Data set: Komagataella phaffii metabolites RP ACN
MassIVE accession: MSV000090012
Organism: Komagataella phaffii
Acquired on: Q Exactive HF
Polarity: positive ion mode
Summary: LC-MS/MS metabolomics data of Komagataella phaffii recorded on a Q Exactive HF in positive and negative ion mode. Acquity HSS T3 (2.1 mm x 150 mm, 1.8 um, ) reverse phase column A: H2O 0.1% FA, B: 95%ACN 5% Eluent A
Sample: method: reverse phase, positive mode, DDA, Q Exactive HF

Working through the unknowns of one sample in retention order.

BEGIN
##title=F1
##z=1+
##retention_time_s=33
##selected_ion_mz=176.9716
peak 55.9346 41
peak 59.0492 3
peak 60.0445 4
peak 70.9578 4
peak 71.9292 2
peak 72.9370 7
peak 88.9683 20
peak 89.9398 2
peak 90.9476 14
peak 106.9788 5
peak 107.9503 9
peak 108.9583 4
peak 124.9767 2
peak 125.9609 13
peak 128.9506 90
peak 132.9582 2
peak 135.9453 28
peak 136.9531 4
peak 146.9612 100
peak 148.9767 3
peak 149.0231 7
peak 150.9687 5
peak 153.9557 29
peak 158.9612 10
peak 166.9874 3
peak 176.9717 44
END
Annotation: Likely inorganic or metal-containing ion.

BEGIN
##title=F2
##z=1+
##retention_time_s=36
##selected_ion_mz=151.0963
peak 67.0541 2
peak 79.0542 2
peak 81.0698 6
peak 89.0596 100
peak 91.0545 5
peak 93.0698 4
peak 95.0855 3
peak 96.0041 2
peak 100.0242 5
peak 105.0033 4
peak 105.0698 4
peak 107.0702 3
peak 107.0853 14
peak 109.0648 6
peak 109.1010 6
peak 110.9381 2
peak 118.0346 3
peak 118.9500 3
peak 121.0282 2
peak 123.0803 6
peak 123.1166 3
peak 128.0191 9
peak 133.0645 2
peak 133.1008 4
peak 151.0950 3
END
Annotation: [M+H]+ of C6H14O4; a weak lead is Triethylene glycol, OCCOCCOCCO or something close to it.
Peak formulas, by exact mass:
151.0950 = precursor
89.0596 = C4H9O2+
Candidates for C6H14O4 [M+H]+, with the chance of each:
Triethylene glycol, OCCOCCOCCO: 46%
something else: 54%

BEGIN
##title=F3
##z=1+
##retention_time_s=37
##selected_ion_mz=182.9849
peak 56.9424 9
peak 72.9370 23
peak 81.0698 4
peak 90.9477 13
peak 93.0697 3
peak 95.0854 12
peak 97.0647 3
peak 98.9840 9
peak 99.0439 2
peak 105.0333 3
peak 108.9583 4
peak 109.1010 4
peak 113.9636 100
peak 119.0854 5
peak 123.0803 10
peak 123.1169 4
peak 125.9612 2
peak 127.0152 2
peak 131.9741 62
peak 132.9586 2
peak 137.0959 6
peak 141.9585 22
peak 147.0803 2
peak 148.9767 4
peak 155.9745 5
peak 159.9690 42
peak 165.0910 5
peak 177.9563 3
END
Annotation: Likely inorganic or metal-containing ion. A better scan would help confirm this.

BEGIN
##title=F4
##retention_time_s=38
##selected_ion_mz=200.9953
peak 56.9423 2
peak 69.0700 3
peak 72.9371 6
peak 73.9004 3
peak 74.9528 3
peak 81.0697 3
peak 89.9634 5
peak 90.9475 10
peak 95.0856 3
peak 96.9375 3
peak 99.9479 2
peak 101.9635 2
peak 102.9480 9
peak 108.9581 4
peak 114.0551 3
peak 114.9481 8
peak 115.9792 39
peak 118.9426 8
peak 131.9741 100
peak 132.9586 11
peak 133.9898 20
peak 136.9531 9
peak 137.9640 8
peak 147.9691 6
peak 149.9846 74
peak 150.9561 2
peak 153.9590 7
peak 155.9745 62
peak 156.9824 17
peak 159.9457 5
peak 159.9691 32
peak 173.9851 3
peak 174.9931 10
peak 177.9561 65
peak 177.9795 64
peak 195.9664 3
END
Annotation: Likely inorganic or metal-containing ion.

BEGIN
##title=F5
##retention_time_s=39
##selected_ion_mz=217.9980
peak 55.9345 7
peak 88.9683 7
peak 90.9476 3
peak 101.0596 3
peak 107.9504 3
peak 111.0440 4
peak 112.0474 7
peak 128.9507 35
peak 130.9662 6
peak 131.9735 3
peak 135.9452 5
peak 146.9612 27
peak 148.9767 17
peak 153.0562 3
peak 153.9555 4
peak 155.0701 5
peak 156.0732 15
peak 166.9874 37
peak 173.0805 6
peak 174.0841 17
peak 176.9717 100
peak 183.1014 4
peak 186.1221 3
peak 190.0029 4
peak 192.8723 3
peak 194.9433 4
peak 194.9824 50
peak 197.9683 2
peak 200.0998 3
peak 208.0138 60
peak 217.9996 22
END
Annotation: Likely inorganic or metal-containing ion.

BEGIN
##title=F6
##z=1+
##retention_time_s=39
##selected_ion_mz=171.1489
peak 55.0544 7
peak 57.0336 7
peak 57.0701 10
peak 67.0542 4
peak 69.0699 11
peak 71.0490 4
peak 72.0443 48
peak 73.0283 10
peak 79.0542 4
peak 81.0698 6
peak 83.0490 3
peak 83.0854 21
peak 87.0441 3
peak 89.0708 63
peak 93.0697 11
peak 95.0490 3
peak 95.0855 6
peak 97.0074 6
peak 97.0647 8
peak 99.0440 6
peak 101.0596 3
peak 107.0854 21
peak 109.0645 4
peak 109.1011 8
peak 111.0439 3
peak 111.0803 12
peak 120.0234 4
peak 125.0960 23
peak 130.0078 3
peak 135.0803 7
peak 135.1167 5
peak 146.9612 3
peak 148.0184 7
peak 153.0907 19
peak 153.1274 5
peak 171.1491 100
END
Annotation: Tentatively 3-Cyclohexyl-1,1-dimethylurea, CN(C)C(=O)NC1CCCCC1 (C9H18N2O, [M+H]+).
Peak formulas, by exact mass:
171.1491 = precursor
125.0960 = C8H13O+
111.0803 = C7H11O+
109.1011 = C8H13+
107.0854 = C8H11+
97.0647 = C6H9O+
95.0855 = C7H11+
93.0697 = C7H9+
89.0708 = C3H9N2O+
83.0854 = C6H11+
83.0490 = C5H7O+
81.0698 = C6H9+
79.0542 = C6H7+
72.0443 = C3H6NO+
71.0490 = C4H7O+
69.0699 = C5H9+
67.0542 = C5H7+
57.0701 = C4H9+
57.0336 = C3H5O+
55.0544 = C4H7+
Candidates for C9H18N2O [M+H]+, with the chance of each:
3-Cyclohexyl-1,1-dimethylurea, CN(C)C(=O)NC1CCCCC1: 52%
N,N,4,4,6-pentamethyl-5,6-dihydro-1,3-oxazin-2-amine, CC1CC(C)(C)N=C(N(C)C)O1: 4%
something else: 44%

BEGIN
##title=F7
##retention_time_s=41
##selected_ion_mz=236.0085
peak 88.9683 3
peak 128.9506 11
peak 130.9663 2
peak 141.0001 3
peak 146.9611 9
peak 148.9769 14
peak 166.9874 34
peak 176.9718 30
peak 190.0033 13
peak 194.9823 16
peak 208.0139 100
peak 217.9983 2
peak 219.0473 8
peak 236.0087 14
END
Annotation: Likely inorganic or metal-containing ion.

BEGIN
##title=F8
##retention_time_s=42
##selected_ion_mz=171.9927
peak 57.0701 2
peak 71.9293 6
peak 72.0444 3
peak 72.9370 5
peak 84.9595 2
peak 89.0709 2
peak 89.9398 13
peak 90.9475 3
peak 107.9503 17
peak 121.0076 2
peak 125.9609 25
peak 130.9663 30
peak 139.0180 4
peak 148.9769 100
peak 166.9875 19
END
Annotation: Likely inorganic or metal-containing ion.

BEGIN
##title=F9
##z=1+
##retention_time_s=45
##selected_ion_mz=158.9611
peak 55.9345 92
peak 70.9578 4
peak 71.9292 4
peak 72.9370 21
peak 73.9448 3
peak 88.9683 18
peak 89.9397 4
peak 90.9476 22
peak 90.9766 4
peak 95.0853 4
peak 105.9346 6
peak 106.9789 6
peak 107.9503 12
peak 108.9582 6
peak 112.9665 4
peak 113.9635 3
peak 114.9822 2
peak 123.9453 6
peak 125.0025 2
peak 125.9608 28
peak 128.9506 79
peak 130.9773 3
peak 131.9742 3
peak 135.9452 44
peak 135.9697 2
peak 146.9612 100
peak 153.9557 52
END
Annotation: Likely inorganic or metal-containing ion.

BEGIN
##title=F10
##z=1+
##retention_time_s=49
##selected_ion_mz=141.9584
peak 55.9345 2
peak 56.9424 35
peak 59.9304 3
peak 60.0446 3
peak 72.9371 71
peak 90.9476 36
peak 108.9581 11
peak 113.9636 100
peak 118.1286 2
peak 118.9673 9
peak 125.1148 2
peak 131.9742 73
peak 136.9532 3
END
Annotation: Likely inorganic or metal-containing ion.

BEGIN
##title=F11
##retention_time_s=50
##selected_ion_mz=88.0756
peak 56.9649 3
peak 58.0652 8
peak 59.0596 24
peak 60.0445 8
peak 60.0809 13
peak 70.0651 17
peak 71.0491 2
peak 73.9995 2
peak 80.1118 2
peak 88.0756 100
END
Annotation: Ion C4H10NO+, likely [M+H]+ of C4H9NO; structure open.
Peak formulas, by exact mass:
88.0756 = precursor
71.0491 = C4H7O+
70.0651 = C4H8N+
60.0809 = C3H10N+
60.0445 = C2H6NO+
58.0652 = C3H8N+
Candidates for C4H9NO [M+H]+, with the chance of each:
Butyramide, CCCC(N)=O: 14%
Isobutyramide, CC(C)C(N)=O: 6%
Morpholine, C1COCCN1: 5%
3-ethylaziridin-2-ol, CCC1NC1O: 4%
something else: 71%

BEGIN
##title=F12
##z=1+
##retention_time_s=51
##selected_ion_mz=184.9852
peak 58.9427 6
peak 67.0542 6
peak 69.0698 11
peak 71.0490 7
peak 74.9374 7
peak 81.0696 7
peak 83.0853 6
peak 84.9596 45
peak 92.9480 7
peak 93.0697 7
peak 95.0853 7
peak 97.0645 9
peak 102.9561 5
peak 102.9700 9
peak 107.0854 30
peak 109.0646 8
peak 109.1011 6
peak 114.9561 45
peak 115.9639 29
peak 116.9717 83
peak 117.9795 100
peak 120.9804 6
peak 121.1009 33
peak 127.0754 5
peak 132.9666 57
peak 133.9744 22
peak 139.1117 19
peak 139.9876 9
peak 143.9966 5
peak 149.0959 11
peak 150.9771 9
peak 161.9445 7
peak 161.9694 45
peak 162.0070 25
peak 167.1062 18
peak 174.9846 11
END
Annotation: Likely inorganic or metal-containing ion. A better scan would help confirm this.

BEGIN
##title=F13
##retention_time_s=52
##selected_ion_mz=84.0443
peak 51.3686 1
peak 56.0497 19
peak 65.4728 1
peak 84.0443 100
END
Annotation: Ion C4H6NO+, likely [M+H]+ of C4H5NO; structure open. A better scan would help confirm this.
Peak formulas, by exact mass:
84.0443 = precursor
56.0497 = C3H6N+
Candidates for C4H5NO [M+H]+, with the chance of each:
3-methylideneazetidin-2-one, C=C1CNC1=O: 7%
3-ethenylaziridin-2-one, C=CC1NC1=O: 3%
allyl isocyanate, C=CCN=C=O: 3%
something else: 87%

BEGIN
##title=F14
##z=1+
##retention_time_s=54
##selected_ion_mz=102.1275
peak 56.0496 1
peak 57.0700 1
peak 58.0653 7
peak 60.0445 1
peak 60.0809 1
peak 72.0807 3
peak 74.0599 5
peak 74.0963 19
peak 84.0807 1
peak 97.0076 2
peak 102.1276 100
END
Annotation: Ion C6H16N+, likely [M+H]+ of C6H15N; structure open. Likely class: Organonitrogen compounds.
Peak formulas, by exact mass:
102.1276 = precursor
74.0963 = C4H12N+
72.0807 = C4H10N+
60.0809 = C3H10N+
58.0653 = C3H8N+
57.0700 = C4H9+
Candidates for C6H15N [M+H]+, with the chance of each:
Triethylamine, CCN(CC)CC: 44%
something else: 56%

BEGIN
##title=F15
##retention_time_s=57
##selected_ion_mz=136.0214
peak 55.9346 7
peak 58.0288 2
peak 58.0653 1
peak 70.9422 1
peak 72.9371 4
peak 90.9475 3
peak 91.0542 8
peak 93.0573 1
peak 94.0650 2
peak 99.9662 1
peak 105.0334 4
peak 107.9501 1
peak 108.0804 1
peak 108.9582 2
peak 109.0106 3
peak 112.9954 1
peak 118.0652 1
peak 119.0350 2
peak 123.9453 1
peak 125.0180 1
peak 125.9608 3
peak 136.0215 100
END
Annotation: Best ion formula, uncertain: C7H6NS+. This spectrum alone may not be enough to confirm it.

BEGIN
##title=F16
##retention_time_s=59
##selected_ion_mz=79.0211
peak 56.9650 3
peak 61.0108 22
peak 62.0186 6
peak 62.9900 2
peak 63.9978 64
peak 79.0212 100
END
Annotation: [M+H]+ of C2H6OS; probably Dimethyl sulfoxide, C[S+](C)[O-] or a near isomer.
Peak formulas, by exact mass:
79.0212 = precursor
61.0108 = C2H5S+
Candidates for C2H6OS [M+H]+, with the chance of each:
Dimethyl sulfoxide, C[S+](C)[O-]: 39%
something else: 61%
